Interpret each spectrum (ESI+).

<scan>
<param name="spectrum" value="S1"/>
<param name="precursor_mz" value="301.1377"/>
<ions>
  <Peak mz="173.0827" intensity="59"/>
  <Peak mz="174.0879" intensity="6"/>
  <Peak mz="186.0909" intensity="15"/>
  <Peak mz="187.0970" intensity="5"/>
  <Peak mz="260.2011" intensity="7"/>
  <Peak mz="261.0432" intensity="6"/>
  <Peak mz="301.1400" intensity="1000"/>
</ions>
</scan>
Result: Candidate ion formulas, none certain: C13H21N2O6+ (score 0.08, explains 76%). Retention 12.5 min.

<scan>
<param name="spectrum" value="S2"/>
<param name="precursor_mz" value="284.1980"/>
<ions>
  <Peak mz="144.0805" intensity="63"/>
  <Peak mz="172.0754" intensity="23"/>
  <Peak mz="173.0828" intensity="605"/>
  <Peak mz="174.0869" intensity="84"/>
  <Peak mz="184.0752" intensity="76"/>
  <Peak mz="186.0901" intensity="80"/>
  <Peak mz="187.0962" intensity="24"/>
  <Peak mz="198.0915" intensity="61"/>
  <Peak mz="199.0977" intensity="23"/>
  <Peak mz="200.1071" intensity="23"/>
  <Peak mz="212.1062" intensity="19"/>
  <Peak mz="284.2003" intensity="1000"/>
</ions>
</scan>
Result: Tentatively 3-methyl-2-[(E)-non-2-enyl]-1H-quinolin-4-one, CCCCCCC=CCc1[nH]c2ccccc2c(=O)c1C (C19H25NO, [M+H]+). Retention 13.2 min.
Structure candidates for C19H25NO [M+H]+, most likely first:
3-methyl-2-[(E)-non-2-enyl]-1H-quinolin-4-one, CCCCCCC=CCc1[nH]c2ccccc2c(=O)c1C, p=0.62
2-methyl-3-[(Z)-non-2-enyl]-1H-quinolin-4-one, CCCCCCC=CCc1c(C)[nH]c2ccccc2c1=O, p=0.06
something else, p=0.32
Assigned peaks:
m/z 284.2003 C19H26NO+ (precursor)
m/z 198.0915 C13H12NO+ (loss of C6H14)
m/z 186.0901 C12H12NO+ (loss of C7H14)
m/z 184.0752 C12H10NO+ (loss of C7H16)
m/z 144.0805 C10H10N+ (loss of C9H16O)

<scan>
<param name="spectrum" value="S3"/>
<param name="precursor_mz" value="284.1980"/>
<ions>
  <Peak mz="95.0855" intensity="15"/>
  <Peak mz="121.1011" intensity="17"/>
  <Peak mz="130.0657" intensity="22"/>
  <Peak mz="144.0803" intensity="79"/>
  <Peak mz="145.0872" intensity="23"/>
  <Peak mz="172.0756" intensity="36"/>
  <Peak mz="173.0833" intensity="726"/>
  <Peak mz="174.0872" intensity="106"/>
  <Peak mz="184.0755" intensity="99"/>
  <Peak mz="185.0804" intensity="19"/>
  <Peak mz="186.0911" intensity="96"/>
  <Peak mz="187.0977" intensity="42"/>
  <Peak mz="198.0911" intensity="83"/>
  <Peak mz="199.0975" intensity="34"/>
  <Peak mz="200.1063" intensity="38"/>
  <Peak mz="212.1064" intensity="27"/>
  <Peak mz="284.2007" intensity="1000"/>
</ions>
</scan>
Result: Tentatively 3-methyl-2-[(E)-non-2-enyl]-1H-quinolin-4-one, CCCCCCC=CCc1[nH]c2ccccc2c(=O)c1C (C19H25NO, [M+H]+). Class: Quinolines and derivatives. Retention 13.0 min.
Structure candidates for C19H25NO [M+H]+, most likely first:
3-methyl-2-[(E)-non-2-enyl]-1H-quinolin-4-one, CCCCCCC=CCc1[nH]c2ccccc2c(=O)c1C, p=0.62
2-methyl-3-[(Z)-non-2-enyl]-1H-quinolin-4-one, CCCCCCC=CCc1c(C)[nH]c2ccccc2c1=O, p=0.06
something else, p=0.32
Assigned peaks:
m/z 284.2007 C19H26NO+ (precursor)
m/z 200.1063 C13H14NO+ (loss of C6H12)
m/z 198.0911 C13H12NO+ (loss of C6H14)
m/z 186.0911 C12H12NO+ (loss of C7H14)
m/z 184.0755 C12H10NO+ (loss of C7H16)
m/z 172.0756 C11H10NO+ (loss of C8H16)
m/z 144.0803 C10H10N+ (loss of C9H16O)

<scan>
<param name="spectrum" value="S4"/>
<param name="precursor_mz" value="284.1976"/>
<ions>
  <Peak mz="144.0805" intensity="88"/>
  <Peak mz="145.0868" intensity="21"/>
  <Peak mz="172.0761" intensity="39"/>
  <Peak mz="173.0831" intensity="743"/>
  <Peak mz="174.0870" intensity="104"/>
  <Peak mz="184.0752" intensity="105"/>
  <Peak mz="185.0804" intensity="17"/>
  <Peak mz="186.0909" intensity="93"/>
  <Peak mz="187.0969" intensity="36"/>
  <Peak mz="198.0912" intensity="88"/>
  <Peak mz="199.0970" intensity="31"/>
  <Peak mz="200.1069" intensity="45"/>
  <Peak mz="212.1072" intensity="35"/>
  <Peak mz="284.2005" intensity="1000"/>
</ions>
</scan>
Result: Tentatively 3-methyl-2-[(E)-non-2-enyl]-1H-quinolin-4-one, CCCCCCC=CCc1[nH]c2ccccc2c(=O)c1C (C19H25NO, [M+H]+). Retention 12.5 min.
Structure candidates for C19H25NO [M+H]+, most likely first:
3-methyl-2-[(E)-non-2-enyl]-1H-quinolin-4-one, CCCCCCC=CCc1[nH]c2ccccc2c(=O)c1C, p=0.62
2-methyl-3-[(Z)-non-2-enyl]-1H-quinolin-4-one, CCCCCCC=CCc1c(C)[nH]c2ccccc2c1=O, p=0.06
something else, p=0.32
Assigned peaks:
m/z 284.2005 C19H26NO+ (precursor)
m/z 212.1072 C14H14NO+ (loss of C5H12)
m/z 200.1069 C13H14NO+ (loss of C6H12)
m/z 198.0912 C13H12NO+ (loss of C6H14)
m/z 186.0909 C12H12NO+ (loss of C7H14)
m/z 184.0752 C12H10NO+ (loss of C7H16)
m/z 172.0761 C11H10NO+ (loss of C8H16)
m/z 144.0805 C10H10N+ (loss of C9H16O)

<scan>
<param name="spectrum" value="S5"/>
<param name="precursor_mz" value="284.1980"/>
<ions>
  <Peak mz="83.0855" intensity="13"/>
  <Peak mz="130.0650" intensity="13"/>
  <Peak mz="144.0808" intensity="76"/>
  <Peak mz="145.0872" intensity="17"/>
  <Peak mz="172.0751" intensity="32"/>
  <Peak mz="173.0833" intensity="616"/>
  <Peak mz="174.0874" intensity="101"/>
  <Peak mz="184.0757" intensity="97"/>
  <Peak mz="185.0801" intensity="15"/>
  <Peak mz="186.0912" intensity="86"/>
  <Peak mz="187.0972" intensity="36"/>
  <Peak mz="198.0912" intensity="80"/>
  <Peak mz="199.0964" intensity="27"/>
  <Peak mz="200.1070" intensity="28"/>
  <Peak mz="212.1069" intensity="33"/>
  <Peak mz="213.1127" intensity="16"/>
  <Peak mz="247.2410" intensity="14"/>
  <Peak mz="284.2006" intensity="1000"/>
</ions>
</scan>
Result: Tentatively 3-methyl-2-[(E)-non-2-enyl]-1H-quinolin-4-one, CCCCCCC=CCc1[nH]c2ccccc2c(=O)c1C (C19H25NO, [M+H]+). Class: Quinolines and derivatives. Retention 13.0 min.
Structure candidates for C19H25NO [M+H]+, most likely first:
3-methyl-2-[(E)-non-2-enyl]-1H-quinolin-4-one, CCCCCCC=CCc1[nH]c2ccccc2c(=O)c1C, p=0.62
2-methyl-3-[(Z)-non-2-enyl]-1H-quinolin-4-one, CCCCCCC=CCc1c(C)[nH]c2ccccc2c1=O, p=0.06
something else, p=0.32
Assigned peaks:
m/z 284.2006 C19H26NO+ (precursor)
m/z 212.1069 C14H14NO+ (loss of C5H12)
m/z 200.1070 C13H14NO+ (loss of C6H12)
m/z 198.0912 C13H12NO+ (loss of C6H14)
m/z 186.0912 C12H12NO+ (loss of C7H14)
m/z 184.0757 C12H10NO+ (loss of C7H16)
m/z 172.0751 C11H10NO+ (loss of C8H16)
m/z 144.0808 C10H10N+ (loss of C9H16O)

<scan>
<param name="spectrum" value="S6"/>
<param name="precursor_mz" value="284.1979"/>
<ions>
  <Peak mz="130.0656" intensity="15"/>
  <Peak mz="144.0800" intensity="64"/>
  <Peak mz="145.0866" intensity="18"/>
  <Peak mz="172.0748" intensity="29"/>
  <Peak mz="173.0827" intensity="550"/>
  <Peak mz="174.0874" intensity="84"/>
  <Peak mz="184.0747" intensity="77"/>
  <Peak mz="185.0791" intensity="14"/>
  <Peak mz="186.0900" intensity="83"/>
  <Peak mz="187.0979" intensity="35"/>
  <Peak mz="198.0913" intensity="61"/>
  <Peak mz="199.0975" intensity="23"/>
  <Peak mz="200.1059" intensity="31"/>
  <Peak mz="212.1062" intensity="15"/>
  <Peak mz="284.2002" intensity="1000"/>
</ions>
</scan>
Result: Tentatively 3-methyl-2-[(E)-non-2-enyl]-1H-quinolin-4-one, CCCCCCC=CCc1[nH]c2ccccc2c(=O)c1C (C19H25NO, [M+H]+). Class: Quinolines and derivatives. Retention 12.5 min.
Structure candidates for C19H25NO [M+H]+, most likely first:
3-methyl-2-[(E)-non-2-enyl]-1H-quinolin-4-one, CCCCCCC=CCc1[nH]c2ccccc2c(=O)c1C, p=0.62
2-methyl-3-[(Z)-non-2-enyl]-1H-quinolin-4-one, CCCCCCC=CCc1c(C)[nH]c2ccccc2c1=O, p=0.06
something else, p=0.32
Assigned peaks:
m/z 284.2002 C19H26NO+ (precursor)
m/z 200.1059 C13H14NO+ (loss of C6H12)
m/z 198.0913 C13H12NO+ (loss of C6H14)
m/z 186.0900 C12H12NO+ (loss of C7H14)
m/z 184.0747 C12H10NO+ (loss of C7H16)
m/z 172.0748 C11H10NO+ (loss of C8H16)
m/z 144.0800 C10H10N+ (loss of C9H16O)

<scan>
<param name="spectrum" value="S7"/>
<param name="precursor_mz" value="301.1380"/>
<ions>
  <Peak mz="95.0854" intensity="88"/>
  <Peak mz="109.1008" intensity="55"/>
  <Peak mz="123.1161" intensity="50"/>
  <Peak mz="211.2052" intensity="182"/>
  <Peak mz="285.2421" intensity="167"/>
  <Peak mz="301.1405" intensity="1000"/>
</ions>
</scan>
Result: Best ion formula, uncertain: C16H22NaO4+. This scan alone may not settle the call. Retention 13.0 min.

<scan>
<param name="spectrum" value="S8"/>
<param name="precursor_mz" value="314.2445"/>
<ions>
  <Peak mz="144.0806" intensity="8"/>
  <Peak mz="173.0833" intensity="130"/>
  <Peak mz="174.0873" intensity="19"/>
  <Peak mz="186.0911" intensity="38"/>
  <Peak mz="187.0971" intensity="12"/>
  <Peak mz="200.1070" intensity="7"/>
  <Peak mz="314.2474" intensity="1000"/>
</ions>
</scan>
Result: Tentatively 3-methyl-2-undecyl-1H-quinolin-4-one, CCCCCCCCCCCc1[nH]c2ccccc2c(=O)c1C or a related isomer (C21H31NO, [M+H]+). Class: Quinolines and derivatives. Retention 13.2 min.
Structure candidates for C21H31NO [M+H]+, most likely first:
3-methyl-2-undecyl-1H-quinolin-4-one, CCCCCCCCCCCc1[nH]c2ccccc2c(=O)c1C, p=0.60
1-methyl-2-undecylquinolin-4-one, CCCCCCCCCCCc1cc(=O)c2ccccc2n1C, p=0.12
something else, p=0.28
Assigned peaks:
m/z 314.2474 C21H32NO+ (precursor)
m/z 200.1070 C13H14NO+ (loss of C8H18)
m/z 186.0911 C12H12NO+ (loss of C9H20)
m/z 144.0806 C10H10N+ (loss of C11H22O)

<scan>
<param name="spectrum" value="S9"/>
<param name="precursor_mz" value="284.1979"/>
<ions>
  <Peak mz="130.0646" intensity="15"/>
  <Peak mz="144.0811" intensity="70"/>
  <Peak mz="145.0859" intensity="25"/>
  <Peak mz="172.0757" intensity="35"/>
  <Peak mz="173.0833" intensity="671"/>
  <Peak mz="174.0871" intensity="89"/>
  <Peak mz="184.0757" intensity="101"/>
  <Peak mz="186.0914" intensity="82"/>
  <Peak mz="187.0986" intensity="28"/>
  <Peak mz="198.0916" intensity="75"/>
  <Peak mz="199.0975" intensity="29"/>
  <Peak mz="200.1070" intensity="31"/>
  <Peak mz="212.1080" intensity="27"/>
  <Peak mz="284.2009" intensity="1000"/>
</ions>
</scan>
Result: Tentatively 3-methyl-2-[(E)-non-2-enyl]-1H-quinolin-4-one, CCCCCCC=CCc1[nH]c2ccccc2c(=O)c1C (C19H25NO, [M+H]+). Class: Quinolines and derivatives. Retention 12.7 min.
Structure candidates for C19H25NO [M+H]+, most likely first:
3-methyl-2-[(E)-non-2-enyl]-1H-quinolin-4-one, CCCCCCC=CCc1[nH]c2ccccc2c(=O)c1C, p=0.62
2-methyl-3-[(Z)-non-2-enyl]-1H-quinolin-4-one, CCCCCCC=CCc1c(C)[nH]c2ccccc2c1=O, p=0.06
something else, p=0.32
Assigned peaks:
m/z 284.2009 C19H26NO+ (precursor)
m/z 212.1080 C14H14NO+ (loss of C5H12)
m/z 200.1070 C13H14NO+ (loss of C6H12)
m/z 198.0916 C13H12NO+ (loss of C6H14)
m/z 186.0914 C12H12NO+ (loss of C7H14)
m/z 184.0757 C12H10NO+ (loss of C7H16)
m/z 172.0757 C11H10NO+ (loss of C8H16)
m/z 144.0811 C10H10N+ (loss of C9H16O)

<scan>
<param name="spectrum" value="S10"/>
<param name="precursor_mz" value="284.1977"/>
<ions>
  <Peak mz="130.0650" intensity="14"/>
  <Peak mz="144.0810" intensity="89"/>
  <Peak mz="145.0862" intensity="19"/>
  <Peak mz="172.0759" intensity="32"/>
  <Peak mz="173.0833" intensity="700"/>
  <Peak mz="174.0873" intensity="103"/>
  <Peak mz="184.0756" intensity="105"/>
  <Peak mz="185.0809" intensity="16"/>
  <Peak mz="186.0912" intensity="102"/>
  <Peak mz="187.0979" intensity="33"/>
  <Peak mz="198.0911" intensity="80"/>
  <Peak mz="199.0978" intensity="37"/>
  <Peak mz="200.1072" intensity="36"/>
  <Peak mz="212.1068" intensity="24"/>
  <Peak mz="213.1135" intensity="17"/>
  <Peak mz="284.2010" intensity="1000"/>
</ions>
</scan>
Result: Tentatively 3-methyl-2-[(E)-non-2-enyl]-1H-quinolin-4-one, CCCCCCC=CCc1[nH]c2ccccc2c(=O)c1C (C19H25NO, [M+H]+). Class: Quinolines and derivatives. Retention 12.7 min.
Structure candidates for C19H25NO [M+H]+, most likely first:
3-methyl-2-[(E)-non-2-enyl]-1H-quinolin-4-one, CCCCCCC=CCc1[nH]c2ccccc2c(=O)c1C, p=0.62
2-methyl-3-[(Z)-non-2-enyl]-1H-quinolin-4-one, CCCCCCC=CCc1c(C)[nH]c2ccccc2c1=O, p=0.06
something else, p=0.32
Assigned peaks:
m/z 284.2010 C19H26NO+ (precursor)
m/z 200.1072 C13H14NO+ (loss of C6H12)
m/z 198.0911 C13H12NO+ (loss of C6H14)
m/z 186.0912 C12H12NO+ (loss of C7H14)
m/z 184.0756 C12H10NO+ (loss of C7H16)
m/z 172.0759 C11H10NO+ (loss of C8H16)
m/z 144.0810 C10H10N+ (loss of C9H16O)

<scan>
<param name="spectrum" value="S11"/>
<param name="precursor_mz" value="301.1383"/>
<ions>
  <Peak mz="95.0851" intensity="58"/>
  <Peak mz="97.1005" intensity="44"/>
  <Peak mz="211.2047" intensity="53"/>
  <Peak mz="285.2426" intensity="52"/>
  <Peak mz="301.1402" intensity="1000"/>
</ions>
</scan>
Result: Best ion formula, uncertain: C16H22NaO4+. This scan alone may not settle the call. Retention 13.1 min.

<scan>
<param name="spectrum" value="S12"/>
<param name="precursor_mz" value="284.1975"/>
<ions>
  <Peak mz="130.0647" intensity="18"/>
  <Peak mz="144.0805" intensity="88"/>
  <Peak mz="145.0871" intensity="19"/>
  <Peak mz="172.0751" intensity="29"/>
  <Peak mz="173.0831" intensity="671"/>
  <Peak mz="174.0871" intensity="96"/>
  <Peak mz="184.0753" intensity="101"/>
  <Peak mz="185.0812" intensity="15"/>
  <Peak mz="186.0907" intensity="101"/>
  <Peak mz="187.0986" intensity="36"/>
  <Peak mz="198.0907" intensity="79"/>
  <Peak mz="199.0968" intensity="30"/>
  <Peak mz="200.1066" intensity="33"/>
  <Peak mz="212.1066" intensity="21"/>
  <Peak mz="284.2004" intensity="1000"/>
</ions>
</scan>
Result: Tentatively 3-methyl-2-[(E)-non-2-enyl]-1H-quinolin-4-one, CCCCCCC=CCc1[nH]c2ccccc2c(=O)c1C (C19H25NO, [M+H]+). Class: Quinolines and derivatives. Retention 12.7 min.
Structure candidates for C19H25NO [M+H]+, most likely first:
3-methyl-2-[(E)-non-2-enyl]-1H-quinolin-4-one, CCCCCCC=CCc1[nH]c2ccccc2c(=O)c1C, p=0.62
2-methyl-3-[(Z)-non-2-enyl]-1H-quinolin-4-one, CCCCCCC=CCc1c(C)[nH]c2ccccc2c1=O, p=0.06
something else, p=0.32
Assigned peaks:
m/z 284.2004 C19H26NO+ (precursor)
m/z 200.1066 C13H14NO+ (loss of C6H12)
m/z 198.0907 C13H12NO+ (loss of C6H14)
m/z 186.0907 C12H12NO+ (loss of C7H14)
m/z 184.0753 C12H10NO+ (loss of C7H16)
m/z 172.0751 C11H10NO+ (loss of C8H16)
m/z 144.0805 C10H10N+ (loss of C9H16O)

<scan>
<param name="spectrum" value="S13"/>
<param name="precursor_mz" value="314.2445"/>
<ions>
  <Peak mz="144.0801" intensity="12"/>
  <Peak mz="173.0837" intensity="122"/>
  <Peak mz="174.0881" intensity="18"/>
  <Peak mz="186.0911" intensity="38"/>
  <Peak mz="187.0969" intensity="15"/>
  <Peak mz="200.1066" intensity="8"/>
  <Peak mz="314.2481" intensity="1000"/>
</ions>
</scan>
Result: Tentatively 3-methyl-2-undecyl-1H-quinolin-4-one, CCCCCCCCCCCc1[nH]c2ccccc2c(=O)c1C or a related isomer (C21H31NO, [M+H]+). Class: Quinolines and derivatives. Retention 13.2 min.
Structure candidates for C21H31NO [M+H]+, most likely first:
3-methyl-2-undecyl-1H-quinolin-4-one, CCCCCCCCCCCc1[nH]c2ccccc2c(=O)c1C, p=0.60
1-methyl-2-undecylquinolin-4-one, CCCCCCCCCCCc1cc(=O)c2ccccc2n1C, p=0.12
something else, p=0.28
Assigned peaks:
m/z 314.2481 C21H32NO+ (precursor)
m/z 200.1066 C13H14NO+ (loss of C8H18)
m/z 186.0911 C12H12NO+ (loss of C9H20)
m/z 144.0801 C10H10N+ (loss of C11H22O)

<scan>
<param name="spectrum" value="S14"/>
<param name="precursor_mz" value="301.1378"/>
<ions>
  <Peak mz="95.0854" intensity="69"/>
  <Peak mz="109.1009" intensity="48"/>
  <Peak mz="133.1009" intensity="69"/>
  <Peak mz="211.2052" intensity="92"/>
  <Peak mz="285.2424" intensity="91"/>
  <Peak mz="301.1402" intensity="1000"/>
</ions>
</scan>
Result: Best ion formula, uncertain: C16H22NaO4+. This scan alone may not settle the call. Retention 13.0 min.
Structure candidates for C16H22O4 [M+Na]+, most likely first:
Dibutyl phthalate, CCCCOC(=O)c1ccccc1C(=O)OCCCC, p=0.13
something else, p=0.87
Assigned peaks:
m/z 301.1402 C16H22NaO4+ (precursor)
m/z 133.1009 C10H13+ (loss of C6H9NaO4)
m/z 109.1009 C8H13+ (loss of C8H9NaO4)
m/z 95.0854 C7H11+

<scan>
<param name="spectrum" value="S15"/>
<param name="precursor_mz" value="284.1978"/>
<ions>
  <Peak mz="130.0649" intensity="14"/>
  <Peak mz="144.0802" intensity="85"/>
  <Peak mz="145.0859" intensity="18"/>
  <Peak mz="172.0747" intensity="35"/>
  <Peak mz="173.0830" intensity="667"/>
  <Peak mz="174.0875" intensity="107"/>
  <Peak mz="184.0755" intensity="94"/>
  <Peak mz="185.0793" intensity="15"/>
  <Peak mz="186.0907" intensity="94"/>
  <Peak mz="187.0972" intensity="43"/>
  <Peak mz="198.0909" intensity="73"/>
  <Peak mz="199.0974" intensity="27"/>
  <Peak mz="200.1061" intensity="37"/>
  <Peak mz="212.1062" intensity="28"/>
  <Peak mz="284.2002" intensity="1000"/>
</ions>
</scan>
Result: Tentatively 3-methyl-2-[(E)-non-2-enyl]-1H-quinolin-4-one, CCCCCCC=CCc1[nH]c2ccccc2c(=O)c1C (C19H25NO, [M+H]+). Class: Quinolines and derivatives. Retention 12.4 min.
Structure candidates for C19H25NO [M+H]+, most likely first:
3-methyl-2-[(E)-non-2-enyl]-1H-quinolin-4-one, CCCCCCC=CCc1[nH]c2ccccc2c(=O)c1C, p=0.62
2-methyl-3-[(Z)-non-2-enyl]-1H-quinolin-4-one, CCCCCCC=CCc1c(C)[nH]c2ccccc2c1=O, p=0.06
something else, p=0.32
Assigned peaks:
m/z 284.2002 C19H26NO+ (precursor)
m/z 212.1062 C14H14NO+ (loss of C5H12)
m/z 200.1061 C13H14NO+ (loss of C6H12)
m/z 198.0909 C13H12NO+ (loss of C6H14)
m/z 186.0907 C12H12NO+ (loss of C7H14)
m/z 184.0755 C12H10NO+ (loss of C7H16)
m/z 172.0747 C11H10NO+ (loss of C8H16)
m/z 144.0802 C10H10N+ (loss of C9H16O)

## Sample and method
Species: Burkholderia
Instrument: impact
Time: 48 h
Medium: LB
Extract: ethyl acetate
Title: Burkholderia trimethoprim LB
Keywords: Burkholderia, Trimethoprim
